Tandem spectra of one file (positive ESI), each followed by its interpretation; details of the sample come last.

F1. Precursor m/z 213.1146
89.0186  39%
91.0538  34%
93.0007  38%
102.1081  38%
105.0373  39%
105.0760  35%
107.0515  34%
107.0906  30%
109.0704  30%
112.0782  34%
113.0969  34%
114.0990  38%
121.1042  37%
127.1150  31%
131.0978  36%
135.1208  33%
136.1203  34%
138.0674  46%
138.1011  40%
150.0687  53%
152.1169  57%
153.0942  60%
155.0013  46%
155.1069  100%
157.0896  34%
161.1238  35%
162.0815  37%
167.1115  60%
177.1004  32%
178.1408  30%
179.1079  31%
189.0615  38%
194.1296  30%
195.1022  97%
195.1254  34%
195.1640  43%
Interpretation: Mass differences fit C2H4O2 to 153.0942, C3H2O3 to 127.1150. Peaks explained: 195.1022 C11H15O3+, 155.1069 C9H15O2+, 113.0969 C7H13O+. Best ion formula, uncertain: C11H17O4+. Much of the strong signal is not assigned to this ion. Retention time: 2.5 min.

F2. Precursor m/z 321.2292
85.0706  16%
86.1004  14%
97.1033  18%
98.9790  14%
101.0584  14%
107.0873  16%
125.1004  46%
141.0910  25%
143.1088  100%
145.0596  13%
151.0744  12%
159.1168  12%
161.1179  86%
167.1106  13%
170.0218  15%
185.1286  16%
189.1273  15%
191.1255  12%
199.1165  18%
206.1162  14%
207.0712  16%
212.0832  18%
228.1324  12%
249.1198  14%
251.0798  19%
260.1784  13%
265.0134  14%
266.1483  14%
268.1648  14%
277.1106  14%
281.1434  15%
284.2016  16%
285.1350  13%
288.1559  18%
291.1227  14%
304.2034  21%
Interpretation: Composition C16H33O6+; not identified further. A better scan would help confirm this. Retention time: 2.7 min.

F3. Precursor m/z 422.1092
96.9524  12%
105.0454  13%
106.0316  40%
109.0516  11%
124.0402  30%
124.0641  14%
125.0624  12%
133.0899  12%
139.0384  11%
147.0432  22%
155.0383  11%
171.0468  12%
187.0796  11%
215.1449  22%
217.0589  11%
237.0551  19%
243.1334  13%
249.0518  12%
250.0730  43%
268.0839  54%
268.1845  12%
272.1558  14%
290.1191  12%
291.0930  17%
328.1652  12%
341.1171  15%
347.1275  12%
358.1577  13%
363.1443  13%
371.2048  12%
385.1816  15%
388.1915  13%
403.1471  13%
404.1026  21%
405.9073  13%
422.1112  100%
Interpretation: By mass alone: 125.0624 C7H9O2+. Candidate ion formulas, none certain: C19H19F2N3O4P+ (79% of fragment height); C22H21N3O2PS+ (83% of fragment height). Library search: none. Retention time: 2.5 min.

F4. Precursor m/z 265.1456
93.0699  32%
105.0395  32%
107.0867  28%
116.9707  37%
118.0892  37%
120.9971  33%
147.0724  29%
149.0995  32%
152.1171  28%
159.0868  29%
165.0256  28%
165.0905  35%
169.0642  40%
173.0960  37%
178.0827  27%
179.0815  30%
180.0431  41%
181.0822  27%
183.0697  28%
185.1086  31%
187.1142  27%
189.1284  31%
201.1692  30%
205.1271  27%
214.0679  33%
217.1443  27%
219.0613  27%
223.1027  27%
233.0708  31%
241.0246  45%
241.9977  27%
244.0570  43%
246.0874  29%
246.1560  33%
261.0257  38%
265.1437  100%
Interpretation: Peaks explained: 173.0960 C12H13O+, 93.0699 C7H9+. Best ion formula, uncertain: C15H21O4+. Much of the strong signal is not assigned to this ion. Retention time: 1.9 min.

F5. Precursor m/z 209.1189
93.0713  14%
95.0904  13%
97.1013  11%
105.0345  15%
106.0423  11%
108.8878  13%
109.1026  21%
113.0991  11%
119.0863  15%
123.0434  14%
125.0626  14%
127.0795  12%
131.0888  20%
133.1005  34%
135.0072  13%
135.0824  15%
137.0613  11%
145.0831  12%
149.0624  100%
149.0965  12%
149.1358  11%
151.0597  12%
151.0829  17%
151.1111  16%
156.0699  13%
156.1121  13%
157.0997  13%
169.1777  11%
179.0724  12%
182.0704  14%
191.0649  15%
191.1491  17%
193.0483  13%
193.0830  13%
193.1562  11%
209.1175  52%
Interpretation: Mass differences fit C2H4O2 to 149.0965. Fragment formulas: 149.0624 C9H9O2+, 135.0824 C9H11O+, 119.0863 C9H11+, 109.1026 C8H13+. Composition C12H17O3+; not identified further. Retention time: 2.5 min.

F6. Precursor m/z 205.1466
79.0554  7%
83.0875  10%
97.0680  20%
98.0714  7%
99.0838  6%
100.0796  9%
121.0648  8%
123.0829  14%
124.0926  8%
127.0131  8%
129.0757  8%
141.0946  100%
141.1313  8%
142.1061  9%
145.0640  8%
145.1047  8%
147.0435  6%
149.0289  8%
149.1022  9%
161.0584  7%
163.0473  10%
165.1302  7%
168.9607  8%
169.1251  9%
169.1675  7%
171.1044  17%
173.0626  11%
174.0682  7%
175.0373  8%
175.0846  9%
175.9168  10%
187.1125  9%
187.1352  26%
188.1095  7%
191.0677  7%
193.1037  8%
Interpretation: Mass differences fit H2O to 187.1352. Best ion formula, uncertain: C10H21O4+. The call may need more than this one scan. Much of the strong signal is not assigned to this ion. Retention time: 2.7 min.

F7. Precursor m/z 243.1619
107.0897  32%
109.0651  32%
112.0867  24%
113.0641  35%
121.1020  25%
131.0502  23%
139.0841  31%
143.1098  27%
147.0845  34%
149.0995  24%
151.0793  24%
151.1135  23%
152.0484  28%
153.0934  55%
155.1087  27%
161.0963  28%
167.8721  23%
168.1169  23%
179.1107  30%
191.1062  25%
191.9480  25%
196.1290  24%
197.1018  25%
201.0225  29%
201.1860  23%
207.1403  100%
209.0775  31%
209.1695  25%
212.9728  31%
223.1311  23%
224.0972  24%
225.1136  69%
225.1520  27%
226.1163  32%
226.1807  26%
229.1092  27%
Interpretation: Mass differences fit H2O to 225.1520, 2 H2O to 207.1403. Best ion formula, uncertain: C13H23O4+. The call may need more than this one scan. Much of the strong signal is not assigned to this ion. Retention time: 1.9 min.

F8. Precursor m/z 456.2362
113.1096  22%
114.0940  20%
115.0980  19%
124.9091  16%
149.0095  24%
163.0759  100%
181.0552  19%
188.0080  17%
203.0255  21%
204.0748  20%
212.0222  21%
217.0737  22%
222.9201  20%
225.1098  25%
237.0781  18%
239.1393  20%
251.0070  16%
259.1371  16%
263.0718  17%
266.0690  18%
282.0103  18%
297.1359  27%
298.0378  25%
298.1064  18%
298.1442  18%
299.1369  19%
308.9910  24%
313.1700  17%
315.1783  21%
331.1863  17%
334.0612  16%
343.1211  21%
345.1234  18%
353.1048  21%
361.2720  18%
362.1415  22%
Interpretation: By mass alone: 114.0940 C6H12NO+, 113.1096 C6H13N2+. Formula: undetermined. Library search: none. Retention time: 1.2 min.

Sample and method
Organism or sample type: Homo sapiens
Instrument: maXis
Preparation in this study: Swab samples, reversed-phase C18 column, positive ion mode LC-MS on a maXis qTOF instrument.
Run details: method: C18 column, positive mode, maXis; material: skin swab, hand
Dataset: Surferbiome Morocco
MassIVE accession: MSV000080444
